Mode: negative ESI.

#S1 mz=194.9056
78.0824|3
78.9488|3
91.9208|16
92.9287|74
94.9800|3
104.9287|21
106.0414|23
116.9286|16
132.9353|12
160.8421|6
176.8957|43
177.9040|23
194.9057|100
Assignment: Likely inorganic or metal-containing ion. The spectrum may be mixed. Retention 959 s. CE 40.

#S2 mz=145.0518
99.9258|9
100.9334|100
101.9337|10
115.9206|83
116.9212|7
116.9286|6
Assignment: Likely inorganic or metal-containing ion. The spectrum may be mixed. Retention 959 s. CE 40.

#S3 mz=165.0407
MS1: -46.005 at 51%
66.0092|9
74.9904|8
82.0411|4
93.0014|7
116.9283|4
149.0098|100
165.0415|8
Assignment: Ranked ion formulas (unconfirmed): C6H13OS2-, score 0.26. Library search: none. Retention 960 s. CE 40.

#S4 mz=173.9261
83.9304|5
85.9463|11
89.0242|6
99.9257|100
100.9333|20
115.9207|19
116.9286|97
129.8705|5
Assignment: Likely inorganic or metal-containing ion. Retention 961 s. CE 40.

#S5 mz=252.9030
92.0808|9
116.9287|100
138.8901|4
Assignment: Likely inorganic or metal-containing ion. Retention 962 s. CE 40.

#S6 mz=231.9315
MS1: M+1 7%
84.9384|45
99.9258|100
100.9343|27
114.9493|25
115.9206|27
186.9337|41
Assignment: Likely inorganic or metal-containing ion. Retention 962 s. CE 40.

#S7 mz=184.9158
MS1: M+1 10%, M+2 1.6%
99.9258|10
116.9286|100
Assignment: Likely inorganic or metal-containing ion. Retention 963 s. CE 40.

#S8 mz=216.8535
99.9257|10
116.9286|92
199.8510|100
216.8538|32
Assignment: Likely inorganic or metal-containing ion. Retention 963 s. CE 40.

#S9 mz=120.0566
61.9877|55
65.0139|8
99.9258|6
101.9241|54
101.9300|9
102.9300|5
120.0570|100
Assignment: Likely inorganic or metal-containing ion. The spectrum may be mixed. Retention 964 s. CE 40.

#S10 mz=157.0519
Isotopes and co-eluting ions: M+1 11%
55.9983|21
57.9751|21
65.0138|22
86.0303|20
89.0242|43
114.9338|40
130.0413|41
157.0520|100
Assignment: Ion formula probably C8H5N4-. A better scan would help confirm this. Retention 964 s. CE 40.

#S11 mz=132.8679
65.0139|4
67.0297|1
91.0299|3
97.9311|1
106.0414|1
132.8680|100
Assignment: No confident formula. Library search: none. Retention 965 s. CE 40.

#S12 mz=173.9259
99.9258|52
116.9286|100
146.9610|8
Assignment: Likely inorganic or metal-containing ion. Retention 965 s. CE 40.

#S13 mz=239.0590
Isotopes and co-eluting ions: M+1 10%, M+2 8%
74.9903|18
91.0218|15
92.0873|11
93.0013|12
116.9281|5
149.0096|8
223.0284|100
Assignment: Losses from the precursor: C6H10O4 to 93.0013. Ranked ion formulas (unconfirmed): C8H15O6S-, score 0.61. If right, neutral C8H16O6S, [M-H]-. Assuming C8H15O6S-: assigned ions: 223.0284 C7H11O6S-, 149.0096 C4H5O6-, 93.0013 C2H5O2S-, 91.0218 C3H7OS-, 74.9903 C2H3OS-. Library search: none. Retention 966 s. CE 40.

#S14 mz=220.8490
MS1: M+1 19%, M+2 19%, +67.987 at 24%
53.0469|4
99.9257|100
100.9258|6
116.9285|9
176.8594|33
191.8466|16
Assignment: Likely inorganic or metal-containing ion. Retention 967 s. CE 40.

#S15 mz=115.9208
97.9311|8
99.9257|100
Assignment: Likely inorganic or metal-containing ion. A better scan would help confirm this. Retention 968 s. CE 40.

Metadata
Organism or sample type: Canis lupus familiaris
Instrument: Thermo Q Exactive Orbitrap
Preparation in this study: Serum (100 µL) precipitated with 8:1:1 acetonitrile:methanol:acetone, dried, reconstituted in 0.1% formic acid; reversed-phase C18-PFP UHPLC, Q Exactive Orbitrap, positive and negative ESI separate injections.
This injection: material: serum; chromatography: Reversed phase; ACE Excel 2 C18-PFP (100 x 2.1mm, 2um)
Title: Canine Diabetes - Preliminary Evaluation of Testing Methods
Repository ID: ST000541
